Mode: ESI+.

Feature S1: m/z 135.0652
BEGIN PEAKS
55.935 ... 41
57.034 ... 999 C3H5O+ (loss of C2H6O3)
61.029 ... 236 C2H5O2+ (loss of C3H6O2)
75.044 ... 129 C3H7O2+ (loss of C2H4O2)
87.100 ... 40
117.055 ... 403 C5H9O3+ (loss of H2O)
END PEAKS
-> Tentatively Glycerine acetate, CC(=O)OCC(O)CO (C5H10O4, [M+H]+). It comes off at 1.1 min.
Ranked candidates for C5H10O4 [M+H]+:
  Glycerine acetate, CC(=O)OCC(O)CO: 58%
  2-acetylglycerol, CC(=O)OC(CO)CO: 9%
  1,2-dihydroxypropyl acetate, CC(=O)OC(O)C(C)O: 4%
  something else: 29%

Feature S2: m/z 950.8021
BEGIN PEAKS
55.055 ... 407 C4H7+
67.054 ... 886 C5H7+
69.070 ... 356 C5H9+
79.054 ... 412 C6H7+
81.070 ... 972 C6H9+
83.085 ... 259 C6H11+
93.070 ... 371 C7H9+
95.085 ... 999 C7H11+
105.070 ... 235 C8H9+
107.086 ... 300 C8H11+
109.101 ... 370 C8H13+
121.101 ... 265 C9H13+
599.504 ... 453
879.742 ... 673 C57H99O6+ (loss of H9NO3)
END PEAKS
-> Best ion formula, uncertain: C57H108NO9+. It comes off at 8.2 min.

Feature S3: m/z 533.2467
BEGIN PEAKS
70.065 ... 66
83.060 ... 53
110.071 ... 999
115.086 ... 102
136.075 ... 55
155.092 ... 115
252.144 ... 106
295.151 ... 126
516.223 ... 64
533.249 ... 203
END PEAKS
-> Small ions: 155.092 C6H11N4O+, 136.075 C8H10NO+, 115.086 C5H11N2O+, 110.071 C5H8N3+, 83.060 C4H7N2+, 70.065 C4H8N+. Formula candidates: C23H33N8O7+ (score 0.37, explains 83%). It comes off at 1.1 min.

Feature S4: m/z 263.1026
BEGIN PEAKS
91.054 ... 999 C7H7+ (loss of C6H8N2O4)
104.053 ... 72
116.071 ... 81 C5H10NO2+ (loss of C8H5NO2)
120.081 ... 212 C8H10N+ (loss of C5H5NO4)
130.065 ... 246 C9H8N+ (loss of C4H7NO4)
147.092 ... 59 C9H11N2+ (loss of C4H4O4)
157.076 ... 78 C10H9N2+ (loss of C3H6O4)
158.060 ... 58 C10H8NO+ (loss of C3H7NO3)
175.087 ... 348 C10H11N2O+ (loss of C3H4O3)
203.081 ... 362 C11H11N2O2+ (loss of C2H4O2)
245.092 ... 839 C13H13N2O3+ (loss of H2O)
263.102 ... 76 precursor
END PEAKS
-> Tentatively O=C(O)CC1NC(=O)C(Cc2ccccc2)NC1=O or a related isomer (C13H14N2O4, [M+H]+). It comes off at 3.6 min.
Ranked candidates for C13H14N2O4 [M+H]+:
  O=C(O)CC1NC(=O)C(Cc2ccccc2)NC1=O: 65%
  6-amino-3-benzyl-1,4-oxazocane-2,5,8-trione, NC1CC(=O)OC(=O)C(Cc2ccccc2)NC1=O: 6%
  something else: 29%

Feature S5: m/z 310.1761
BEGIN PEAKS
61.893 ... 46
76.971 ... 53
83.060 ... 62 C4H7N2+
84.044 ... 301 C4H6NO+
86.097 ... 71 C5H12N+
91.054 ... 165 C7H7+
106.885 ... 57
121.029 ... 108 C7H5O2+ (loss of C8H19N3O2)
129.066 ... 161 C5H9N2O2+ (loss of C10H15NO2)
130.050 ... 999 C5H8NO3+ (loss of C10H16N2O)
136.076 ... 97 C8H10NO+ (loss of C7H14N2O3)
147.077 ... 124 C5H11N2O3+ (loss of C10H13NO)
248.091 ... 121
265.119 ... 479 C13H17N2O4+ (loss of C2H7N)
END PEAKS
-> Likely formula C15H20N2O4 ([M+NH4]+, ion C15H24N3O4+). It comes off at 3.6 min.
Ranked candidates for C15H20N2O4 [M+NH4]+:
  Phenyl-butyryl-glutamine, NC(=O)CCC(NC(=O)CCCc1ccccc1)C(=O)O: 14%
  something else: 86%

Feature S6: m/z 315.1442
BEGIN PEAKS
55.055 ... 106 C4H7+
67.054 ... 119 C5H7+
69.070 ... 240 C5H9+
79.054 ... 135 C6H7+
81.070 ... 229 C6H9+
93.070 ... 232 C7H9+
95.085 ... 92 C7H11+
97.065 ... 155 C6H9O+
97.101 ... 155 C7H13+
121.101 ... 513 C9H13+ (loss of C6H10O7)
133.065 ... 921 C9H9O+ (loss of C6H14O6)
139.112 ... 486 C9H15O+ (loss of C6H8O6)
203.128 ... 999 C10H19O4+ (loss of C5H4O3)
259.190 ... 375
END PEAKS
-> Best ion formula, uncertain: C15H23O7+. It comes off at 4.6 min.

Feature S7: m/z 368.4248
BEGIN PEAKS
52.935 ... 34
57.070 ... 69 C4H9+
60.081 ... 235 C3H10N+
60.083 ... 35
368.425 ... 999 precursor
END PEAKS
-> Best ion formula, uncertain: C25H54N+. It comes off at 8.1 min.
Ranked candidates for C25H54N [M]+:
  docosyl(trimethyl)azanium, CCCCCCCCCCCCCCCCCCCCCC[N+](C)(C)C: 23%
  something else: 77%

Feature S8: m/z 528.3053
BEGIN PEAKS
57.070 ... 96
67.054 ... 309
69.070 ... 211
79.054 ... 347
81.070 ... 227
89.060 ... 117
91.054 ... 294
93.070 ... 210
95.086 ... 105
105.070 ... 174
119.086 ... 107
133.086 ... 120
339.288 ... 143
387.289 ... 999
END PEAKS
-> Small ions: 133.086 C6H13O3+, 119.086 C9H11+, 105.070 C8H9+, 95.086 C7H11+, 93.070 C7H9+, 91.054 C7H7+, 89.060 C4H9O2+, 81.070 C6H9+, 79.054 C6H7+, 69.070 C5H9+, 67.054 C5H7+, 57.070 C4H9+. It comes off at 7.5 min.

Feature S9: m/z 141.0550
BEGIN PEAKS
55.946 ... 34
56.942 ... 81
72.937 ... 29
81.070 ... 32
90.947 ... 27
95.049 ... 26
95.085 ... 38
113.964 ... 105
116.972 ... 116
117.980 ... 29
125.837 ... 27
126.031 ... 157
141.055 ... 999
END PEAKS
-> Neutral losses: CH2O2 to 95.049. Small ions: 95.049 C6H7O+, 81.070 C6H9+. It comes off at 4.0 min.

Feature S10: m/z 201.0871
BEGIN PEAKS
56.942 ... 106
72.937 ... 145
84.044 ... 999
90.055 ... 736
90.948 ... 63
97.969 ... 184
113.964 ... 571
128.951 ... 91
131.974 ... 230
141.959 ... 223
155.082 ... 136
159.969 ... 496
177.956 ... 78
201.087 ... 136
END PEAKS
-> The ion is C8H13N2O4+. It comes off at 1.1 min.

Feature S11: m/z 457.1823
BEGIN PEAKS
69.034 ... 116 C4H5O+
91.054 ... 111 C7H7+
96.044 ... 500 C5H6NO+
97.028 ... 112 C5H5O2+
120.081 ... 761 C8H10N+
121.065 ... 192 C8H9O+
122.060 ... 137 C7H8NO+
172.075 ... 133 C11H10NO+
180.102 ... 202 C10H14NO2+
200.071 ... 430 C12H10NO2+
295.133 ... 163 C19H19O3+ (loss of CH10N2O7)
373.139 ... 999 C19H21N2O6+ (loss of CH8O4)
403.150 ... 200 C20H23N2O7+ (loss of 3 H2O)
421.160 ... 445 C20H25N2O8+ (loss of 2 H2O)
END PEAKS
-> Likely formula C20H28N2O10 ([M+H]+, ion C20H29N2O10+). Class: Carboxylic acids and derivatives. It comes off at 3.8 min.
Ranked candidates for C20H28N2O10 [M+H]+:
  COC(=O)C(Cc1ccccc1)NC(=O)C(CC(=O)O)NCC(=O)C(O)C(O)C(O)CO (in silico): 18%
  COC(=O)C(Cc1ccccc1)NC(=O)C(N)CC(=O)OC(C=O)C(O)C(O)C(O)CO: 3%
  something else: 79%

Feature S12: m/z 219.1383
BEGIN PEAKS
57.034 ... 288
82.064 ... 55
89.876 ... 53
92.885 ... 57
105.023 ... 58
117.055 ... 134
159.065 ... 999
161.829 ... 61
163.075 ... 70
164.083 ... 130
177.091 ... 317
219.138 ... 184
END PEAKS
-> The ion is C14H19O2+. This scan alone may not settle the call. Some main peaks are unassigned, so the spectrum may be mixed. It comes off at 4.6 min.

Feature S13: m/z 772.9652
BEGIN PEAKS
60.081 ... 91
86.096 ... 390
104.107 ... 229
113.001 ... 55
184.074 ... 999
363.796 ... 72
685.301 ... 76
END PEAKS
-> Small ions: 104.107 C5H14NO+, 86.096 C5H12N+, 60.081 C3H10N+. It comes off at 7.6 min.

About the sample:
Organism: Homo sapiens
Acquired on: Q Exactive
Run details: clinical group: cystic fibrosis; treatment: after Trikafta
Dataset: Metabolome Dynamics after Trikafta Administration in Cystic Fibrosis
